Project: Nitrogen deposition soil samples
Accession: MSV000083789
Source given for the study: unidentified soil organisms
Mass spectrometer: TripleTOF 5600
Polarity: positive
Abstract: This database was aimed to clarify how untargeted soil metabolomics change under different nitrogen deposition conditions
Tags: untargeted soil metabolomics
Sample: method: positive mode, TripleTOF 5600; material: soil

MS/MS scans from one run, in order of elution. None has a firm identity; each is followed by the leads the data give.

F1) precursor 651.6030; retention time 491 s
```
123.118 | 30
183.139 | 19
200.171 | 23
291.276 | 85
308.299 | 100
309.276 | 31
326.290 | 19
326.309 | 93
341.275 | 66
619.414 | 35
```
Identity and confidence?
Best ion formula, uncertain: C40H79N2O4+. A better scan would help confirm this. Much of the strong signal is not assigned to this ion.

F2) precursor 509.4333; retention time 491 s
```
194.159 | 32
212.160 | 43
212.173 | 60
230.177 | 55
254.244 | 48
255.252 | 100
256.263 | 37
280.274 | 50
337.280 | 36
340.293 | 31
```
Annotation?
Best ion formula, uncertain: C30H57N2O4+. A better scan would help confirm this.

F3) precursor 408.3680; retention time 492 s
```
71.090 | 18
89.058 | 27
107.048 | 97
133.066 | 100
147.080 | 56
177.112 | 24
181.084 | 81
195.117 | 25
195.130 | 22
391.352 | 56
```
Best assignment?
Best ion formula, uncertain: C22H50NO5+. The call may need more than this one scan.

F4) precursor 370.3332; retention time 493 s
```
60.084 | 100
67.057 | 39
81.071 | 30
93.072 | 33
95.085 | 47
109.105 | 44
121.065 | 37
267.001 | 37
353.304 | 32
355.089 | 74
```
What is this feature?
Best ion formula, uncertain: C22H44NO3+. Much of the strong signal is not assigned to this ion.

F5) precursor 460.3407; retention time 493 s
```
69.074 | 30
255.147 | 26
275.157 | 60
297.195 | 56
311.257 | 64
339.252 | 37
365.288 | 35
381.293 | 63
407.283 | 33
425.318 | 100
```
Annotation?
Best ion formula, uncertain: C28H46NO4+. Another ion of the same compound would help confirm this.

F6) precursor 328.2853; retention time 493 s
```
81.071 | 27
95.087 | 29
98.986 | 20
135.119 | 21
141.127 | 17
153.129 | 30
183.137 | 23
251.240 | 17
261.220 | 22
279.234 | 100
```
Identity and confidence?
Likely formula C19H34O3 ([M+NH4]+, ion C19H38NO3+). (p = 0.74).
Peak assignments: 81.071 C6H9+; 95.087 C7H11+; 141.127 C9H17O+ (C10H21NO2 lost); 183.137 C11H19O2+ (C8H19NO lost); 261.220 C18H29O+ (CH9NO2 lost); 279.234 C18H31O2+ (CH7NO lost)

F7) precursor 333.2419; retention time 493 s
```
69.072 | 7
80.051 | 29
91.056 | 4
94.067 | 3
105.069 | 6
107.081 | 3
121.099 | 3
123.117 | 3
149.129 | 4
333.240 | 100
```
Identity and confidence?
Ion formula C19H34NaO3+; adduct and structure open. Another ion of the same compound would help confirm this.

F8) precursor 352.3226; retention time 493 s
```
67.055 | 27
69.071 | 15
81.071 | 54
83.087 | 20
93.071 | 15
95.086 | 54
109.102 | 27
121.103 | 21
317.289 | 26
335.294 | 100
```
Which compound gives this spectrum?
Likely formula C22H38O2 ([M+NH4]+, ion C22H42NO2+). (p = 0.89).
Peak assignments: 67.055 C5H7+; 69.071 C5H9+; 81.071 C6H9+; 83.087 C6H11+; 93.071 C7H9+; 95.086 C7H11+; 109.102 C8H13+; 121.103 C9H13+; 335.294 C22H39O2+ (NH3 lost)

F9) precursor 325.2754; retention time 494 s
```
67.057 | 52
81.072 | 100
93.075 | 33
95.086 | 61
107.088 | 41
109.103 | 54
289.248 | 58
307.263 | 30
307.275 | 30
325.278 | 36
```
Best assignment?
Best ion formula, uncertain: C20H37O3+. Much of the strong signal is not assigned to this ion.

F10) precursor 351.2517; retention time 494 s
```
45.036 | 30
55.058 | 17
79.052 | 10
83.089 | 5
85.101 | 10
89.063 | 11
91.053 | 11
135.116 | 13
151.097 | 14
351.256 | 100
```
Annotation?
Ion formula C19H36NaO4+; adduct and structure open. Another ion of the same compound would help confirm this.

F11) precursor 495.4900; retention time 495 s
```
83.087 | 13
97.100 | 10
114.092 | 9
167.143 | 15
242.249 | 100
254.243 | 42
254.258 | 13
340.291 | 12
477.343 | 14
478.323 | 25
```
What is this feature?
Best ion formula, uncertain: C31H63N2O2+. A better scan would help confirm this. (p = 0.79).
Peak assignments: 83.087 C6H11+; 97.100 C7H13+; 114.092 C6H12NO+; 167.143 C11H19O+; 242.249 C15H32NO+
Chance of each structure for C31H62N2O2 [M+H]+: N-[(pentadecanoylamino)methyl]pentadecanamide, CCCCCCCCCCCCCCC(=O)NCNC(=O)CCCCCCCCCCCCCC, p=0.17; none of these, p=0.83

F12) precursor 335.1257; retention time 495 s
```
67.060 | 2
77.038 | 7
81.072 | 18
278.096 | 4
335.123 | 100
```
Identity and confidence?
Ion formula C19H20NaO4+; adduct and structure open. Another ion of the same compound would help confirm this.

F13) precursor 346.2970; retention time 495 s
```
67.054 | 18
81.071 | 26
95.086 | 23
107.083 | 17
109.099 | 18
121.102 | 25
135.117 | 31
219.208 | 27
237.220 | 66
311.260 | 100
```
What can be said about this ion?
Likely formula C19H36O4 ([M+NH4]+, ion C19H40NO4+). Likely class: Glycerolipids. (p = 0.95).
Peak assignments: 67.054 C5H7+; 81.071 C6H9+; 95.086 C7H11+; 121.102 C9H13+; 135.117 C10H15+; 311.260 C19H35O3+ (H2O + NH3 lost)

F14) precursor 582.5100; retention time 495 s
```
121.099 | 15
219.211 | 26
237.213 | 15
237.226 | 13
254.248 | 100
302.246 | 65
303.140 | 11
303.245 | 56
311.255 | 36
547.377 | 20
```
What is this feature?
Best ion formula, uncertain: C35H68NO5+. A better scan would help confirm this. (p = 0.77).
Peak assignments: 219.211 C16H27+; 254.248 C16H32NO+

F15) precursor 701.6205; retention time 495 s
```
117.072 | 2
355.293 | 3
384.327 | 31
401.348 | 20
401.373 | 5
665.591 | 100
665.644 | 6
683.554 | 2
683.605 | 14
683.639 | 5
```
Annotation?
Best ion formula, uncertain: C44H81N2O4+. Another ion of the same compound would help confirm this.

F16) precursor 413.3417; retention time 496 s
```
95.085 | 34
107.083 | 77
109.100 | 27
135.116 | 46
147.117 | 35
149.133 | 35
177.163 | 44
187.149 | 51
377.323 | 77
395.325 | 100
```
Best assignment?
Ion formula C28H45O2+; adduct and structure open.

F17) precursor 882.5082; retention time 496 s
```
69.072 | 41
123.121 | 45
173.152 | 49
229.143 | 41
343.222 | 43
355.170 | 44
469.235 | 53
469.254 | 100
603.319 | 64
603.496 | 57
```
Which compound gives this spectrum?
No formula scored well. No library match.

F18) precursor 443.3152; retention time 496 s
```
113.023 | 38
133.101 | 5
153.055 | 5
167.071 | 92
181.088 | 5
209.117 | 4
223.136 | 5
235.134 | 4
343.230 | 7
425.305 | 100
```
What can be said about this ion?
Tentatively C=C1CCC2C(C)(CCC=C(C)C)C(O)CCC2(C)C1Cc1c(OC)oc(C)c(C)c1=O or a related isomer (C28H42O4, [M+H]+). Likely class: Prenol lipids. (p = 0.51).
Peak assignments: 113.023 C5H5O3+; 133.101 C10H13+; 153.055 C8H9O3+; 167.071 C9H11O3+; 181.088 C10H13O3+; 235.134 C14H19O3+; 343.230 C22H31O3+ (C6H12O lost); 425.305 C28H41O3+ (H2O lost)
Chance of each structure for C28H42O4 [M+H]+: C=C1CCC2C(C)(CCC=C(C)C)C(O)CCC2(C)C1Cc1c(OC)oc(C)c(C)c1=O, p=0.38; none of these, p=0.62

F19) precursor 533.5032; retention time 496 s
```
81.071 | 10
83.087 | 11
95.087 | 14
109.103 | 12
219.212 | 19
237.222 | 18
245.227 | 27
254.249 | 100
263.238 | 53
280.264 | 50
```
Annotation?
Tentative formulas, best first: C34H65N2O2+ (score 0.53, explains 89%). Assuming C34H65N2O2+: main product ions: 280.264 C18H34NO+, 263.238 C18H31O+, 254.249 C16H32NO+, 245.227 C18H29+, 237.222 C16H29O+, 219.212 C16H27+, 109.103 C8H13+, 95.087 C7H11+, 81.071 C6H9+. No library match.

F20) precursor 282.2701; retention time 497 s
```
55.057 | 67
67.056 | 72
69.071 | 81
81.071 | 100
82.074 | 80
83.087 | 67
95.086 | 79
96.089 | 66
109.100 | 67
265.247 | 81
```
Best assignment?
Ion formula C18H34NO+; adduct and structure open. What was isolated is the M+2 isotope of that ion.

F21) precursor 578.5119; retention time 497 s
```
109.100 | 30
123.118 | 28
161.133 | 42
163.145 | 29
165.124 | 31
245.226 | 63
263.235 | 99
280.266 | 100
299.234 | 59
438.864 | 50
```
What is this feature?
Best ion formula, uncertain: C36H68NO4+. (p = 0.58).
Peak assignments: 109.100 C8H13+; 123.118 C9H15+; 161.133 C12H17+; 245.226 C18H29+; 263.235 C18H31O+; 280.266 C18H34NO+

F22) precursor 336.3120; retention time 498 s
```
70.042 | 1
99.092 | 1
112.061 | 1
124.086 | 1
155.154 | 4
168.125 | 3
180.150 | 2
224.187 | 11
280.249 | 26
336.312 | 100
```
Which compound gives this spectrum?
Tentatively 2-N,2-N,4-N,4-N-tetrabutyl-1,3,5-triazine-2,4-diamine, CCCCN(CCCC)c1ncnc(N(CCCC)CCCC)n1 (C19H37N5, [M+H]+). (p = 0.59).
Peak assignments: 99.092 C5H11N2+; 124.086 C6H10N3+; 155.154 C9H19N2+ (C10H19N3 lost); 168.125 C7H14N5+ (C12H24 lost); 180.150 C10H18N3+ (C9H20N2 lost); 224.187 C11H22N5+ (C8H16 lost); 280.249 C15H30N5+ (C4H8 lost); 336.312 precursor
Chance of each structure for C19H37N5 [M+H]+: 2-N,2-N,4-N,4-N-tetrabutyl-1,3,5-triazine-2,4-diamine, CCCCN(CCCC)c1ncnc(N(CCCC)CCCC)n1, p=0.59; CC(C)CN(CC(C)C)c1ncnc(N(CC(C)C)CC(C)C)n1 (in silico), p=0.03; none of these, p=0.38

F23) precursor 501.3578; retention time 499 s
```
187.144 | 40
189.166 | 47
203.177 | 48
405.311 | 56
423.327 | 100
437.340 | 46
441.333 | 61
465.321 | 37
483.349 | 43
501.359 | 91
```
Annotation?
Ion formula C31H49O5+; adduct and structure open.

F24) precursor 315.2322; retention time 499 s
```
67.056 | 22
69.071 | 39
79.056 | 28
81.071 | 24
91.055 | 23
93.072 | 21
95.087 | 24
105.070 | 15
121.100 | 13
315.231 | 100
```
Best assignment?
Best ion formula, uncertain: C21H31O2+. The call may need more than this one scan. (p = 0.60).
Peak assignments: 69.071 C5H9+; 81.071 C6H9+; 91.055 C7H7+; 95.087 C7H11+; 105.070 C8H9+; 315.231 precursor

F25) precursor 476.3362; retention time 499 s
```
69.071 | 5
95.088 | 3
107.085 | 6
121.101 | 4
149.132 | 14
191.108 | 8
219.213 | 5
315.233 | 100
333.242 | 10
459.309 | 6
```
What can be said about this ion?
Tentatively Chaxine B, CC(C)C(C)C=CC(C)C1CCC2C(=CC(=O)OC3(C)CCC(O)CC3=O)C(=O)CCC21C or a related isomer (C28H42O5, [M+NH4]+). Likely class: Prenol lipids. (p = 0.51).
Peak assignments: 69.071 C5H9+; 107.085 C8H11+; 121.101 C9H13+; 149.132 C11H17+; 191.108 C12H15O2+; 315.233 C21H31O2+ (C7H15NO3 lost); 333.242 C21H33O3+ (C7H13NO2 lost); 459.309 C28H43O5+ (NH3 lost)
Chance of each structure for C28H42O5 [M+NH4]+: Chaxine B, CC(C)C(C)C=CC(C)C1CCC2C(=CC(=O)OC3(C)CCC(O)CC3=O)C(=O)CCC21C, p=0.41; CC(C)C(C)C=CC(C)C1CCC2C(=CC(=O)OC3CCC(C)(O)C(=O)C3)C(=O)CCC21C, p=0.06; none of these, p=0.53

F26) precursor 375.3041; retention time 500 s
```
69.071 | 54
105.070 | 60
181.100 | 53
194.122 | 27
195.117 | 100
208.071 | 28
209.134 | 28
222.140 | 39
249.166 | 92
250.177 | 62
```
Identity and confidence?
Best ion formula, uncertain: C28H39+. A better scan would help confirm this. (p = 0.70).
Peak assignments: 69.071 C5H9+; 105.070 C8H9+; 181.100 C14H13+ (C14H26 lost); 195.117 C15H15+ (C13H24 lost); 209.134 C16H17+ (C12H22 lost); 249.166 C19H21+ (C9H18 lost)

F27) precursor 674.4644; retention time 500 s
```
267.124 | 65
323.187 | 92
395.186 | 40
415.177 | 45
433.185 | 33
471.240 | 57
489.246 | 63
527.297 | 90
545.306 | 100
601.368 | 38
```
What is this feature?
Ion formula C39H64NO8+; adduct and structure open.

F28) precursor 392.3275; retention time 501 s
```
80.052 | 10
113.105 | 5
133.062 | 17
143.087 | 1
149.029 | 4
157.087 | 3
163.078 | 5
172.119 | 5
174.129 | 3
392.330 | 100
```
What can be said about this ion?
Small ions: 174.129 C12H16N+. No formula scored well. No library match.

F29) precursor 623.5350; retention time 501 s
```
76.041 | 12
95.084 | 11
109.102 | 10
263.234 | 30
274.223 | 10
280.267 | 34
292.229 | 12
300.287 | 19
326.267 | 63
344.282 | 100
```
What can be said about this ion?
Small ions: 109.102 C8H13+, 76.041 C2H6NO2+. No formula scored well. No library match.

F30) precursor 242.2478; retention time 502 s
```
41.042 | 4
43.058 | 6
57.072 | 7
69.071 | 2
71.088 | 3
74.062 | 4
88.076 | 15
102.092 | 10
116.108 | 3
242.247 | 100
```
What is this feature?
Tentatively Pentadecanamide, CCCCCCCCCCCCCCC(N)=O or a related isomer (C15H31NO, [M+H]+). (p = 0.52).
Peak assignments: 69.071 C5H9+ (C10H23NO lost); 74.062 C3H8NO+ (C12H24 lost); 88.076 C4H10NO+ (C11H22 lost); 102.092 C5H12NO+ (C10H20 lost); 116.108 C6H14NO+ (C9H18 lost); 242.247 precursor
Chance of each structure for C15H31NO [M+H]+: Pentadecanamide, CCCCCCCCCCCCCCC(N)=O, p=0.29; none of these, p=0.71

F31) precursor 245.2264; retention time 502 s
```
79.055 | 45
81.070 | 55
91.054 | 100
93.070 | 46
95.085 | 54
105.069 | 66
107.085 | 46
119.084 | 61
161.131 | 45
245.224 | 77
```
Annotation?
Small ions: 81.070 C6H9+, 79.055 C6H7+. No formula scored well. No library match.

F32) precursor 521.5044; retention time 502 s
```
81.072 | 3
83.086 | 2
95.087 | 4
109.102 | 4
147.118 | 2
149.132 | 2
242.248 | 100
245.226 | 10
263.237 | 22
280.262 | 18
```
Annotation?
Tentative formulas, best first: C33H65N2O2+ (score 0.45, explains 90%). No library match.

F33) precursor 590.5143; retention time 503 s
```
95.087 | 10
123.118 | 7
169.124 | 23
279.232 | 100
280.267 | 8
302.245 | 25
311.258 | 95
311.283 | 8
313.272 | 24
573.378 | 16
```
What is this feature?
Tentative formulas, best first: C37H68NO4+ (score 0.69, explains 71%). Top candidate: [M+NH4]+ of C37H64O4. Assuming C37H68NO4+: fragments: 313.272 C19H37O3+, 311.258 C19H35O3+, 279.232 C18H31O2+, 169.124 C10H17O2+, 123.118 C9H15+. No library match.

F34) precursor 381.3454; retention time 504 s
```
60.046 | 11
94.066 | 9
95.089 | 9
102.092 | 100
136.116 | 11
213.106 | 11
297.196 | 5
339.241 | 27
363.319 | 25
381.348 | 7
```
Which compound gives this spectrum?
Small ions: 94.066 C6H8N+. Tentative formulas, best first: C23H45N2O2+ (score 0.10, explains 30%). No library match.
